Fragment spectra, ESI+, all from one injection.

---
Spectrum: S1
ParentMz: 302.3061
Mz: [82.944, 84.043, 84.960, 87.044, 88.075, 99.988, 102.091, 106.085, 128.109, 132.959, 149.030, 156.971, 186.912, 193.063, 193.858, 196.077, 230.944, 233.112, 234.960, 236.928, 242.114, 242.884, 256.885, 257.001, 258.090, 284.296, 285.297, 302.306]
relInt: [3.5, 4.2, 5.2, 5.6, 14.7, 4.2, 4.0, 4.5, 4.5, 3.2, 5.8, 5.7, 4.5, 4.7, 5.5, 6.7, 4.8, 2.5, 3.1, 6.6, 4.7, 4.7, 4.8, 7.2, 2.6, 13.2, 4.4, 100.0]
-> Neutral losses: H2O to 284.296. Tentative composition C18H40NO2+. Retention time: 305 s.

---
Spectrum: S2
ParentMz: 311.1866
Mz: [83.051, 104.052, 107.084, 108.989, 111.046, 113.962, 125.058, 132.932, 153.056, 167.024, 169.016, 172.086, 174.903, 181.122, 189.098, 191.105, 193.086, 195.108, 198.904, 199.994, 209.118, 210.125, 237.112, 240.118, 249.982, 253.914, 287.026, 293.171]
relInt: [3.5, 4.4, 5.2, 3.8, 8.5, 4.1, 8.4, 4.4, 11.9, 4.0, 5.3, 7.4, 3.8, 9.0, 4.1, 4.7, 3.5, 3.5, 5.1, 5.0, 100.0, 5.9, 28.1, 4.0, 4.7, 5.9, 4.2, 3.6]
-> Tentative composition C17H27O5+. This scan alone may not settle the call. Retention time: 308 s.

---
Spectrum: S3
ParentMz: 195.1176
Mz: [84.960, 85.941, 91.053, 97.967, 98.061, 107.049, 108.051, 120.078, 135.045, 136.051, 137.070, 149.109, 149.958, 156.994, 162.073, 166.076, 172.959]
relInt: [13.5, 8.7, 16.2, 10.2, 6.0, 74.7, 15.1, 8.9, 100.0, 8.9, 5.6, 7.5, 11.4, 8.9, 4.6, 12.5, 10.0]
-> Fragments with one fitting formula: 91.053 C7H7+. Commonly read as 91.053 (benzyl or tropylium), though other structures fit. Retention time: 320 s.

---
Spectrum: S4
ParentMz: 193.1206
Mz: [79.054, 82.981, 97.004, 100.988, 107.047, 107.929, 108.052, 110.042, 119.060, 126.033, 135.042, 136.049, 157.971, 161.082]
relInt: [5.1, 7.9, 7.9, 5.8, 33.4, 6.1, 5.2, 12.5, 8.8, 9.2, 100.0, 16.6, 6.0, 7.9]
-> Fragments with one fitting formula: 119.060 C7H7N2+, 79.054 C6H7+. Retention time: 322 s.

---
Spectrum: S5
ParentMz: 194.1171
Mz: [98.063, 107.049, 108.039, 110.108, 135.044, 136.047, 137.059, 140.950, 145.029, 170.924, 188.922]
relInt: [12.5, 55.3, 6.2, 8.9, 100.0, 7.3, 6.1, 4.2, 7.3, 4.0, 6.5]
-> Neutral losses: C3H9N to 135.044. Ion formula C11H16NO2+; adduct and structure open. This scan alone may not settle the call. Confidence 0.97. Retention time: 323 s.

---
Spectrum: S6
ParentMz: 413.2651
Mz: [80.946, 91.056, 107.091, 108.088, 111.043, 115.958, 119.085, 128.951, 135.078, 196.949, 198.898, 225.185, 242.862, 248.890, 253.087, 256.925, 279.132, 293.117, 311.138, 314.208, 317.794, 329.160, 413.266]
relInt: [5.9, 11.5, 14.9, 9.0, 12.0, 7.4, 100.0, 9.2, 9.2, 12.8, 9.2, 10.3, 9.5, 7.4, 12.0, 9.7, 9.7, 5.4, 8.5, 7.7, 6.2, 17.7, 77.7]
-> [M+Na]+ of C24H38O4; a weak lead is 7alpha-hydroxy-3-oxo-5beta-cholan-24-oate, CC(CCC(=O)O)C1CCC2C3C(O)CC4CC(=O)CCC4(C)C3CCC12C or something close to it. This scan alone may not settle the call. Confidence 0.52. Retention time: 329 s.
Structure candidates for C24H38O4 [M+Na]+, most likely first: 7alpha-hydroxy-3-oxo-5beta-cholan-24-oate, CC(CCC(=O)O)C1CCC2C3C(O)CC4CC(=O)CCC4(C)C3CCC12C 0.19; CC(CCC(=O)O)C1CCC2C3CC(=O)C4CC(O)CCC4(C)C3CCC12C 0.12; Apocholic acid, CC(CCC(=O)O)C1CCC2=C3CCC4CC(O)CCC4(C)C3CC(O)C21C 0.10; 3beta-Hydroxy-11-oxo-5beta-cholan-24-oic Acid, CC(CCC(=O)O)C1CCC2C3CCC4CC(O)CCC4(C)C3C(=O)CC12C 0.05; not listed 0.54

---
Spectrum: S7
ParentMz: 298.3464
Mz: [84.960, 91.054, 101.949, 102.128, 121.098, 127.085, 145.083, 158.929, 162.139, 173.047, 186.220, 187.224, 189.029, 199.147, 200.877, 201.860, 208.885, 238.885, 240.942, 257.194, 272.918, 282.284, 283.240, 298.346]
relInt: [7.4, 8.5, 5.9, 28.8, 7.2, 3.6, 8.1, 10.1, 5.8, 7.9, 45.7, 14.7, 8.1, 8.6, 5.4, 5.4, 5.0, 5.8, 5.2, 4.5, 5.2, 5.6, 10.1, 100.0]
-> Tentative composition C20H44N+. Retention time: 348 s.

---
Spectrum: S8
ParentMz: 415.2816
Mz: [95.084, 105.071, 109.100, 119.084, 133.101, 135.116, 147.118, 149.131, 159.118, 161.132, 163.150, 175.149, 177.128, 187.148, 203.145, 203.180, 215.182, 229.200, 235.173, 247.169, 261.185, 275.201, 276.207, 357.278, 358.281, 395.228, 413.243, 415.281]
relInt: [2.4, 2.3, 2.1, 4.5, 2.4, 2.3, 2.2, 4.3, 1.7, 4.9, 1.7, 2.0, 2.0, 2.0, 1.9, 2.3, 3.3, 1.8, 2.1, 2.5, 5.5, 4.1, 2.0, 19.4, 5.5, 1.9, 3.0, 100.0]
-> Likely ChenoDeoxyCholic acid, CC(CCC(=O)O)C1CCC2C3C(O)CC4CC(O)CCC4(C)C3CCC12C or a close isomer (C24H40O4, [M+Na]+). Confidence 0.88. Retention time: 353 s.
Structure candidates for C24H40O4 [M+Na]+, most likely first: Deoxycholic acid, CC(CCC(=O)O)C1CCC2C3CCC4CC(O)CCC4(C)C3CC(O)C12C 0.30; ChenoDeoxyCholic acid, CC(CCC(=O)O)C1CCC2C3C(O)CC4CC(O)CCC4(C)C3CCC12C 0.08; CC(CCC(=O)O)C1CCC2C3CCC4CC(O)CCC4(C)C3C(O)CC12C 0.05; CC(CCC(=O)O)C1CC(O)C2C3CCC4CC(O)CCC4(C)C3CCC12C 0.03; not listed 0.54

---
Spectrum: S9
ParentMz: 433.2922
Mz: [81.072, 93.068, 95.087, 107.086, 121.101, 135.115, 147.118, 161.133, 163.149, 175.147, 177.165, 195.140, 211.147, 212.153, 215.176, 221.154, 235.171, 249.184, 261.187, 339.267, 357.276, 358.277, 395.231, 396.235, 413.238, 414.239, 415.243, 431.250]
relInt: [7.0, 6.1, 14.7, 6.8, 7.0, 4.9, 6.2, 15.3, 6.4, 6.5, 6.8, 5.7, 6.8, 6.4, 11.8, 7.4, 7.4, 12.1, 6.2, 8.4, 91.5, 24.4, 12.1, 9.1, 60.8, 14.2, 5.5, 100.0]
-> Tentative composition C24H42NaO5+. This ion alone may not settle the call. Much of the strong signal is not assigned to this ion. Retention time: 358 s.

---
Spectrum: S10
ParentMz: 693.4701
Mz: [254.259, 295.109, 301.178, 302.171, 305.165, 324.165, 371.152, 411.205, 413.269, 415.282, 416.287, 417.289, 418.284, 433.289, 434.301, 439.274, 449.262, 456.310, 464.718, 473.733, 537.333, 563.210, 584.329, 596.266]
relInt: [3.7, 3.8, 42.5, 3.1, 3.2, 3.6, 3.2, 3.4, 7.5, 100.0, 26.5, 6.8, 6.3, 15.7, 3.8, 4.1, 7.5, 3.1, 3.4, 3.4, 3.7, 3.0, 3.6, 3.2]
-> Tentative composition C41H66NaO7+. This ion alone may not settle the call. Confidence 0.77. Retention time: 358 s.

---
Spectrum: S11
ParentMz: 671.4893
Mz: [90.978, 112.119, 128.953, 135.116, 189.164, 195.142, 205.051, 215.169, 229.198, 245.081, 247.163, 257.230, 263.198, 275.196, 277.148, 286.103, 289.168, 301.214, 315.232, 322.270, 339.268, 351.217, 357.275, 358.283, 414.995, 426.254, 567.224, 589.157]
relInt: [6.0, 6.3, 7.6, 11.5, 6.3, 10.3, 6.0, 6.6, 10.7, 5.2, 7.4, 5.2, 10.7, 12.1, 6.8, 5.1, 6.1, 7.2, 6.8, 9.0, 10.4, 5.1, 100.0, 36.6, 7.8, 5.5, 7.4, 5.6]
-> Tentative composition C41H67O7+. This scan alone may not settle the call. Retention time: 360 s.

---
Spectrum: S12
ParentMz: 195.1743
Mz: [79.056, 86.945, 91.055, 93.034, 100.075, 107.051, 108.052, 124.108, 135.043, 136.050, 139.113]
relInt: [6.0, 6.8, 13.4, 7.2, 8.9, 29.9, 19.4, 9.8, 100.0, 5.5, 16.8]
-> Ion formula C13H23O+; adduct and structure open. This scan alone may not settle the call. Much of the strong signal is not assigned to this ion. Retention time: 370 s.

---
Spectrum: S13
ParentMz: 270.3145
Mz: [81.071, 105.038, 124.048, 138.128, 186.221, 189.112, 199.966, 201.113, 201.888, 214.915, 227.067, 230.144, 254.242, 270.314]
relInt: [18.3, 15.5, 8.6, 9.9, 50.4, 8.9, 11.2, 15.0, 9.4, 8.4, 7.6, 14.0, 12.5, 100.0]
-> Tentative composition C18H40N+. This scan alone may not settle the call. Retention time: 371 s.

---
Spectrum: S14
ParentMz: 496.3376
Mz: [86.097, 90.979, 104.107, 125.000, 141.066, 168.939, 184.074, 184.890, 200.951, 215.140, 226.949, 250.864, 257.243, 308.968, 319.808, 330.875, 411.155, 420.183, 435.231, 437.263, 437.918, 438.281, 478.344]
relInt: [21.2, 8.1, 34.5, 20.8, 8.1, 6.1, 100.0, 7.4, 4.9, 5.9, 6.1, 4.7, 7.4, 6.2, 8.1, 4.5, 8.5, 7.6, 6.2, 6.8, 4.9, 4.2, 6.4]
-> Ion formula C24H51NO7P+; adduct and structure open. This scan alone may not settle the call. Confidence 0.94. Retention time: 372 s.

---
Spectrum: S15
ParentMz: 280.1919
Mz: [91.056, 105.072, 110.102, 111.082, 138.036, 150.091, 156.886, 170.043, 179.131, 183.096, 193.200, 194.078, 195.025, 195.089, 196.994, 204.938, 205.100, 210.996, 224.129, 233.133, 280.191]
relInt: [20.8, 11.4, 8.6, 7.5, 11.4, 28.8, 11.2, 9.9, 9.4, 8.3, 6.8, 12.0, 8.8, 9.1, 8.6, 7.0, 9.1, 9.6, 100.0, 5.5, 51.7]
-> Neutral losses: C4H8 to 224.129. Fragment formulas: 224.129 C12H18NO3+, 150.091 C9H12NO+. Tentative composition C16H26NO3+. Confidence 0.75. Retention time: 373 s.

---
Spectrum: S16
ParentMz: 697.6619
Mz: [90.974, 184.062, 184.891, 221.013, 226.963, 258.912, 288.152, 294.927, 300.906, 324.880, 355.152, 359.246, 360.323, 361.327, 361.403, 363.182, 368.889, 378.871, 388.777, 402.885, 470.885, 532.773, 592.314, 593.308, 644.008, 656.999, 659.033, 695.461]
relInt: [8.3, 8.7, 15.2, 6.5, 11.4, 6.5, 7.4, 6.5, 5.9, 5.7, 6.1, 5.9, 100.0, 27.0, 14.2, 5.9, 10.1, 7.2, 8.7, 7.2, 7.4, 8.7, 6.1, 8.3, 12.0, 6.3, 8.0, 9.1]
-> Tentative composition C44H86N2NaO2+. This scan alone may not settle the call. Confidence 0.55. Retention time: 384 s.

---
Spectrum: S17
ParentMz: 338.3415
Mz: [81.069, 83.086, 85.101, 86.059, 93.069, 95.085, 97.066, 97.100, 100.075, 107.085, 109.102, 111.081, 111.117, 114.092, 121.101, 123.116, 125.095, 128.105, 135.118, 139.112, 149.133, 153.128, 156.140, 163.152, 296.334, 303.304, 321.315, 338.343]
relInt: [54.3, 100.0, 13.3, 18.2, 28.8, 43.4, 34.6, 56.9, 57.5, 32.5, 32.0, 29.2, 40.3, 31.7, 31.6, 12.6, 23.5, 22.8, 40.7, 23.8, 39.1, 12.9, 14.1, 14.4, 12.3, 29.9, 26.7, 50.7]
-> Neutral losses: NH3 to 321.315, H2O + NH3 to 303.304. Ion C22H44NO+, likely [M+H]+ of C22H43NO; structure open. Confidence 0.96. Retention time: 386 s.

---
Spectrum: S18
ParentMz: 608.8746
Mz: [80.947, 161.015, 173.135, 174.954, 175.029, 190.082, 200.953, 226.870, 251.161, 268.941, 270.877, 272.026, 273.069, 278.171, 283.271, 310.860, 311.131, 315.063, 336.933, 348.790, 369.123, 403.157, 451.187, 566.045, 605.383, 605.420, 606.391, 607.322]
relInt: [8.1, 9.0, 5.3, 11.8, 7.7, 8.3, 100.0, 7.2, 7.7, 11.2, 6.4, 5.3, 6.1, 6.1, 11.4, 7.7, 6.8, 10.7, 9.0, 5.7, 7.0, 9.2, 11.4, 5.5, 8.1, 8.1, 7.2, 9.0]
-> Reads as inorganic or metal-containing ion. This scan alone may not settle the call. Confidence 0.59. Retention time: 389 s.

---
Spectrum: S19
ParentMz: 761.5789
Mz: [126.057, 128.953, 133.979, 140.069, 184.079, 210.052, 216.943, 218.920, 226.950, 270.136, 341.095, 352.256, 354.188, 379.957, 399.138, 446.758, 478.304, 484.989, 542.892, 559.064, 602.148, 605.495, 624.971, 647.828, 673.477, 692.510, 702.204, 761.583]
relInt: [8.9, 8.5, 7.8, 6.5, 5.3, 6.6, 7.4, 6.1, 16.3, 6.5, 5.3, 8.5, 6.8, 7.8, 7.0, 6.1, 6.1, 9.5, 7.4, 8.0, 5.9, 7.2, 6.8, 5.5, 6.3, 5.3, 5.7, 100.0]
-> Tentative composition C41H82N2O8P+. This scan alone may not settle the call. Retention time: 394 s.

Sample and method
Organism: Treponema denticola
MS platform: maXis
Preparation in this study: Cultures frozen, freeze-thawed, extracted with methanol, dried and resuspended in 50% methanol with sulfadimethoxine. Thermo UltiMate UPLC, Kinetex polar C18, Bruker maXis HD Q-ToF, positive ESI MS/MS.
Sample: material: bacterial culture; medium: reinforced clostridial medium with bile salts; time: 72 h anaerobic incubation; extract: methanol; strain: Treponema denticola AL_2; method: polar C18 reverse phase, positive ESI, maXis Q-ToF
Study: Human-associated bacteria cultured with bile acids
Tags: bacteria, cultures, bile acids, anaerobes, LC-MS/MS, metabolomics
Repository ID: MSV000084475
